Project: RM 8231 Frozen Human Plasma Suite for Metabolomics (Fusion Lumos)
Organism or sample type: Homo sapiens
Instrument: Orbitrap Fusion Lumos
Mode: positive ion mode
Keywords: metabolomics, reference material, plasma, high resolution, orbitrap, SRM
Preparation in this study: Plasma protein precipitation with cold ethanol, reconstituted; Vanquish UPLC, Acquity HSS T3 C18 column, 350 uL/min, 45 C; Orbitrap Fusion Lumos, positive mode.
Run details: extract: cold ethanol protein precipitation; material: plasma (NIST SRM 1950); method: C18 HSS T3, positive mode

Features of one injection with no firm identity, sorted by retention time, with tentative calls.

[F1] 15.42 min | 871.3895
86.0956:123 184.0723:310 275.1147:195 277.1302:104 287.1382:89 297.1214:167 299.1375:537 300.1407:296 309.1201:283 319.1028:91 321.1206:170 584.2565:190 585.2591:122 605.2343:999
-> Fragments with one fitting formula: 86.0956 C5H12N+. No formula scored well. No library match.

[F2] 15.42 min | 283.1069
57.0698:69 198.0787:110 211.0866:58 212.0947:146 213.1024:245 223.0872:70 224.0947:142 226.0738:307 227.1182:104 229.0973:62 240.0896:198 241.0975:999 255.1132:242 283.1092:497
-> Tentative composition C16H15N2O3+. This spectrum alone may not be enough to confirm it.

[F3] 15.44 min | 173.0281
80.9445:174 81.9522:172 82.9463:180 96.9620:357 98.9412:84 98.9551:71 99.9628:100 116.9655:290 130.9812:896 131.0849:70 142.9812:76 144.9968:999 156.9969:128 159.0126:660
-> Reads as inorganic or metal-containing ion. A better scan would help confirm this.

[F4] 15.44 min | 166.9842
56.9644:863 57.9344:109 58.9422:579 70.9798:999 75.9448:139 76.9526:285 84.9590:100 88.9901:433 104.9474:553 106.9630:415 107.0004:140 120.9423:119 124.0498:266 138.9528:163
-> Reads as inorganic or metal-containing ion.

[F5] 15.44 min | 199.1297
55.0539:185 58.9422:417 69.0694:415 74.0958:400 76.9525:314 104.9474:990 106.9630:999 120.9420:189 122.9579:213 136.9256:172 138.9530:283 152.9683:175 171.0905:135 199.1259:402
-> Fragments with one fitting formula: 74.0958 C4H12N+. No formula scored well. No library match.

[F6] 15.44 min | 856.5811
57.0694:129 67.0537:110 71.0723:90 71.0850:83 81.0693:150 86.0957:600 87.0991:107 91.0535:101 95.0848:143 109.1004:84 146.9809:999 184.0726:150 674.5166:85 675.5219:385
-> Probably PC 40:6, C48H84NO8P, as [M+Na]+.
Fragment ions: 57.0694: C4H9+; 67.0537: C5H7+; 71.0850: C5H11+; 81.0693: C6H9+; 86.0957: C5H12N+; 91.0535: C7H7+; 95.0848: C7H11+; 109.1004: C8H13+; 146.9809: C2H5NaO4P+

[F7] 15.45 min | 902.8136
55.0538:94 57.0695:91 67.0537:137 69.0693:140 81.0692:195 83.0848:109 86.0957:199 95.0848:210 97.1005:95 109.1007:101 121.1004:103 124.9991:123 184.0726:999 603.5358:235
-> Fragments with one fitting formula: 121.1004 C9H13+, 109.1007 C8H13+, 97.1005 C7H13+, 95.0848 C7H11+, 86.0957 C5H12N+, 83.0848 C6H11+, 81.0692 C6H9+, 69.0693 C5H9+, 67.0537 C5H7+, 57.0695 C4H9+, 55.0538 C4H7+. No formula scored well. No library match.

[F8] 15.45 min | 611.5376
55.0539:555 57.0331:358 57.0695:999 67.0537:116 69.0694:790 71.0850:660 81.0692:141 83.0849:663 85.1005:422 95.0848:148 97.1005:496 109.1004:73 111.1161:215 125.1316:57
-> Tentative formulas, best first: C41H71O3+ 0.89. The first would be C41H70O3 as [M+H]+. If C41H71O3+: assigned ions: 125.1316 C9H17+, 111.1161 C8H15+, 109.1004 C8H13+, 97.1005 C7H13+, 95.0848 C7H11+, 85.1005 C6H13+, 83.0849 C6H11+, 81.0692 C6H9+, 71.0850 C5H11+, 69.0694 C5H9+, 67.0537 C5H7+, 57.0695 C4H9+, 57.0331 C3H5O+, 55.0539 C4H7+. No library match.

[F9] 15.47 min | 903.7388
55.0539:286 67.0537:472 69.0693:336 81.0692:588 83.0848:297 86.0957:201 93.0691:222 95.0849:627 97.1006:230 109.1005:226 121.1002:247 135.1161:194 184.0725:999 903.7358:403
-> Fragments with one fitting formula: 135.1161 C10H15+, 121.1002 C9H13+, 109.1005 C8H13+, 97.1006 C7H13+, 95.0849 C7H11+, 93.0691 C7H9+, 86.0957 C5H12N+, 83.0848 C6H11+, 81.0692 C6H9+, 69.0693 C5H9+, 67.0537 C5H7+, 55.0539 C4H7+. No formula scored well. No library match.

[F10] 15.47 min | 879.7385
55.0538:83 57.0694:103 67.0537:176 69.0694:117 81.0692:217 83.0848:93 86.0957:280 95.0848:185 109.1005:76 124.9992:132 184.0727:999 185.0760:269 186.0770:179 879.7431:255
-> Fragments with one fitting formula: 109.1005 C8H13+, 95.0848 C7H11+, 86.0957 C5H12N+, 83.0848 C6H11+, 81.0692 C6H9+, 69.0694 C5H9+, 67.0537 C5H7+, 57.0694 C4H9+, 55.0538 C4H7+. No formula scored well. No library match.

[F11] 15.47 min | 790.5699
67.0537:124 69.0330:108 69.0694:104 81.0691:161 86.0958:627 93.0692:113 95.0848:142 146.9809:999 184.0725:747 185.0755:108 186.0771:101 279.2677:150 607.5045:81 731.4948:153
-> Tentatively the lipid PC O-36:4 (C44H82NO7P, [M+Na]+).
Fragment ions: 67.0537: C5H7+; 69.0330: C4H5O+; 69.0694: C5H9+; 81.0691: C6H9+; 86.0958: C5H12N+; 93.0692: C7H9+; 95.0848: C7H11+; 146.9809: C2H5NaO4P+; 607.5045: C41H67O3+; 731.4948: C41H73NaO7P+ loss of C3H9N

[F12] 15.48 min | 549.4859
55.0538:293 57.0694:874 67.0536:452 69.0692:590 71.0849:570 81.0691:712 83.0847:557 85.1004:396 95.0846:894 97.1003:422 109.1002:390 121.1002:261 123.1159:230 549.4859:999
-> Fragments with one fitting formula: 123.1159 C9H15+, 121.1002 C9H13+, 109.1002 C8H13+, 97.1003 C7H13+, 95.0846 C7H11+, 85.1004 C6H13+, 83.0847 C6H11+, 81.0691 C6H9+, 71.0849 C5H11+, 69.0692 C5H9+, 67.0536 C5H7+, 57.0694 C4H9+, 55.0538 C4H7+. No formula scored well. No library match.

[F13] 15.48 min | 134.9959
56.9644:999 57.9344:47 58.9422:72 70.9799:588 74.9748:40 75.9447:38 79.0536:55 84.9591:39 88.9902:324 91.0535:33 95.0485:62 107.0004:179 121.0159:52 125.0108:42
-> Probably not a sample metabolite as such: calcium adduct ion, CaC2H7O4+.

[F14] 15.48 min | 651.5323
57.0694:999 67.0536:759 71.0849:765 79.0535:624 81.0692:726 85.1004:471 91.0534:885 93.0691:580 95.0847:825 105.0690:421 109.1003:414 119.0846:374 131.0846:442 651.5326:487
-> Tentative composition C43H71O4+.
Fragment ions: 57.0694: C4H9+; 67.0536: C5H7+; 71.0849: C5H11+; 79.0535: C6H7+; 81.0692: C6H9+; 85.1004: C6H13+; 91.0534: C7H7+; 93.0691: C7H9+; 95.0847: C7H11+; 105.0690: C8H9+; 109.1003: C8H13+; 119.0846: C9H11+; 131.0846: C10H11+; 651.5326: C43H71O4+ precursor

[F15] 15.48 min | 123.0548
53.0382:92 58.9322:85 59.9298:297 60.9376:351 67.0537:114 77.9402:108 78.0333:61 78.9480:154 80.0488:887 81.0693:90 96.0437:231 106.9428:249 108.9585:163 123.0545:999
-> [M+H]+ of C6H6N2O: Nicotinamide, NC(=O)c1cccnc1.

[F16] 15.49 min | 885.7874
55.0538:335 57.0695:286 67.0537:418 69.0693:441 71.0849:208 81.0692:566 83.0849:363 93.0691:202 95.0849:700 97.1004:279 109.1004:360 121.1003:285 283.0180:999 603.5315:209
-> Ion formula C57H105O6+; adduct and structure open.
Fragment ions: 55.0538: C4H7+; 57.0695: C4H9+; 67.0537: C5H7+; 69.0693: C5H9+; 71.0849: C5H11+; 81.0692: C6H9+; 83.0849: C6H11+; 93.0691: C7H9+; 95.0849: C7H11+; 97.1004: C7H13+; 109.1004: C8H13+; 121.1003: C9H13+; 603.5315: C39H71O4+

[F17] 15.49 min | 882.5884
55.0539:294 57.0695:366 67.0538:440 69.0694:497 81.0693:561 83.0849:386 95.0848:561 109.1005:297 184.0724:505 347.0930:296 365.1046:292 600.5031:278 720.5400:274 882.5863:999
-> Fragments with one fitting formula: 109.1005 C8H13+, 95.0848 C7H11+, 83.0849 C6H11+, 81.0693 C6H9+, 69.0694 C5H9+, 67.0538 C5H7+, 57.0695 C4H9+, 55.0539 C4H7+. No formula scored well. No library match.

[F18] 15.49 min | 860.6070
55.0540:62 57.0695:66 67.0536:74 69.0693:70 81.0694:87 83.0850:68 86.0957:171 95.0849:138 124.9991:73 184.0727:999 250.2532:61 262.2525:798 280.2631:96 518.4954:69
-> Fragments with one fitting formula: 95.0849 C7H11+, 86.0957 C5H12N+, 83.0850 C6H11+, 81.0694 C6H9+, 69.0693 C5H9+, 67.0536 C5H7+, 57.0695 C4H9+, 55.0540 C4H7+. No formula scored well. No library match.

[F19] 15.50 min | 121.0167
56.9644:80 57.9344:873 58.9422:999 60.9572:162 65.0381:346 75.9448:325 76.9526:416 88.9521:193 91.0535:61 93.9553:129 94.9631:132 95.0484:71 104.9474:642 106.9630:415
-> Reads as inorganic or metal-containing ion.

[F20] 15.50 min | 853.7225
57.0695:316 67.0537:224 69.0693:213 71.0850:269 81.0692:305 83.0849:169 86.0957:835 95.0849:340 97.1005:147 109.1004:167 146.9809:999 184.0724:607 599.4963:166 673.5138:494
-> Fragments with one fitting formula: 109.1004 C8H13+, 97.1005 C7H13+, 95.0849 C7H11+, 86.0957 C5H12N+, 83.0849 C6H11+, 81.0692 C6H9+, 71.0850 C5H11+, 69.0693 C5H9+, 67.0537 C5H7+, 57.0695 C4H9+. No formula scored well. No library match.

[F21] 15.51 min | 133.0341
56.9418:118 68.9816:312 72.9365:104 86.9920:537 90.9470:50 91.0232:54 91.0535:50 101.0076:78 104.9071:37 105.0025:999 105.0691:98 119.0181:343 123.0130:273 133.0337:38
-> Probably not a sample metabolite as such: magnesium adduct ion, MgC3H9O4+.

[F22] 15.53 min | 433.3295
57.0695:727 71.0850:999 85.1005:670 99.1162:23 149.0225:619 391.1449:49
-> Likely formula C27H44O4 ([M+H]+, ion C27H45O4+).
Possible structures for C27H44O4 [M+H]+ (probability): CC(C)CCCCCCCOC(=O)c1ccccc1C(=O)OCCCCCCC(C)C 0.14; 2-O-decyl 1-O-nonyl benzene-1,2-dicarboxylate, CCCCCCCCCCOC(=O)c1ccccc1C(=O)OCCCCCCCCC 0.09; not listed 0.77
Fragment ions: 57.0695: C4H9+; 71.0850: C5H11+; 85.1005: C6H13+; 149.0225: C8H5O3+

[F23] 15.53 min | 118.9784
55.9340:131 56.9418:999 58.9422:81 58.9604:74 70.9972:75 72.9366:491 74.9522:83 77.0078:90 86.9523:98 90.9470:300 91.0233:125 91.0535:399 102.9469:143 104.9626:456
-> Probably not a sample metabolite as such: iron adduct ion, FeC2H7O2+.

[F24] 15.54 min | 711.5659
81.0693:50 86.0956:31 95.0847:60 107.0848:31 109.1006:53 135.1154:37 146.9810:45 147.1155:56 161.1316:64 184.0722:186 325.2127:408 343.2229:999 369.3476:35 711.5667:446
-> Tentative composition C47H76NaO3+.
Fragment ions: 81.0693: C6H9+; 95.0847: C7H11+; 109.1006: C8H13+; 147.1155: C11H15+; 161.1316: C12H17+; 343.2229: C20H32NaO3+; 711.5667: C47H76NaO3+ precursor

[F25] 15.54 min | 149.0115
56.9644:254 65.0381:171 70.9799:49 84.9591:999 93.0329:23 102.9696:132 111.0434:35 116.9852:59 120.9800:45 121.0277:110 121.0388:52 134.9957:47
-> Probably not a sample metabolite as such: calcium adduct ion, CaC3H9O4+. A better scan would help confirm this.

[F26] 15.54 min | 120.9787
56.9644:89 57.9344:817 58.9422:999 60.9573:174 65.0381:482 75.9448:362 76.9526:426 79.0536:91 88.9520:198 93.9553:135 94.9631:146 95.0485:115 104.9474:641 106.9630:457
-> Reads as inorganic or metal-containing ion.

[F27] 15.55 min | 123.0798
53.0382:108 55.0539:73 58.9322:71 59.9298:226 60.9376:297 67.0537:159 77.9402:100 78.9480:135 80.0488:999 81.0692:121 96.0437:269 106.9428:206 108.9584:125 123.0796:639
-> Likely formula C8H10O ([M+H]+, ion C8H11O+).

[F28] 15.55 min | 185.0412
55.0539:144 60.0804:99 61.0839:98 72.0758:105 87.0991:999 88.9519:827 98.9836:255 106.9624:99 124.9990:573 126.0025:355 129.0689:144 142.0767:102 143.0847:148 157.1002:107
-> Tentative composition C6H10NaO5+. This spectrum alone may not be enough to confirm it. Much of the strong signal is not assigned to this ion.

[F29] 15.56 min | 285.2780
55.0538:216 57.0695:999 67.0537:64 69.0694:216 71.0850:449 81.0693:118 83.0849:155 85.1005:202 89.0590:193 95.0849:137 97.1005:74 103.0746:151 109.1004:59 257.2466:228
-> Tentatively the lipid FA 16:0 ethyl ester (C18H36O2, [M+H]+).
Fragment ions: 55.0538: C4H7+; 57.0695: C4H9+; 67.0537: C5H7+; 69.0694: C5H9+; 71.0850: C5H11+; 81.0693: C6H9+; 83.0849: C6H11+; 85.1005: C6H13+; 95.0849: C7H11+; 97.1005: C7H13+; 103.0746: C5H11O2+; 109.1004: C8H13+; 257.2466: C16H33O2+ loss of C2H4
